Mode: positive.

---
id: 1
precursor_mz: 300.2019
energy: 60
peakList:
- [56.9649, 233]
- [89.0599, 417, "C4H9O2+ (*CCOCCO)"]
- [91.0544, 183, "C7H7+"]
- [117.0700, 420, "C9H9+"]
- [119.0856, 1000, "C9H11+"]
- [164.9995, 105]
- [165.0696, 128]
- [166.0732, 112]
- [178.2243, 128]
- [199.0752, 108]
ID: [M+NH4]+ of C12H26O7, probably Hexaethylene glycol, OCCOCCOCCOCCOCCOCCO. Class: Organooxygen compounds. A better scan would help confirm this.
Chance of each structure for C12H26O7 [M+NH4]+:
  Hexaethylene glycol, OCCOCCOCCOCCOCCOCCO: 0.83
  other: 0.17

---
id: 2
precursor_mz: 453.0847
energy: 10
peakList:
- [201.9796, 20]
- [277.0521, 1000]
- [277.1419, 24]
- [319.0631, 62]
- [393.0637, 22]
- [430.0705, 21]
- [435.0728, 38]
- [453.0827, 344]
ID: Neutral losses: C6H8O6 to 277.0521. Tentative formulas, best first: C18H24NaO8P2+ (score 0.63, explains 71%). The first would be C18H24O8P2 as [M+Na]+. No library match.

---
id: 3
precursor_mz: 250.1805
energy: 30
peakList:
- [56.9649, 139]
- [58.0654, 1000, "C3H8N+"]
- [84.9598, 59]
- [198.9240, 77]
- [209.0853, 160]
- [211.9982, 197]
- [224.9277, 75]
- [226.9286, 144]
- [227.0960, 170]
- [227.9260, 106]
ID: [M+H]+ of C15H23NO2; best candidate, uncertain: N,O-Desmethyltramadol, CN(C)CC1CCCCC1(O)c1cccc(O)c1. A better scan would help confirm this.
Chance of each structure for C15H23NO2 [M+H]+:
  N,O-Desmethyltramadol, CN(C)CC1CCCCC1(O)c1cccc(O)c1: 0.52
  other: 0.48

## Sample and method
Study organism: Homo sapiens
Project: Recurrent unidentified spectra of human urine (consensus spectra)
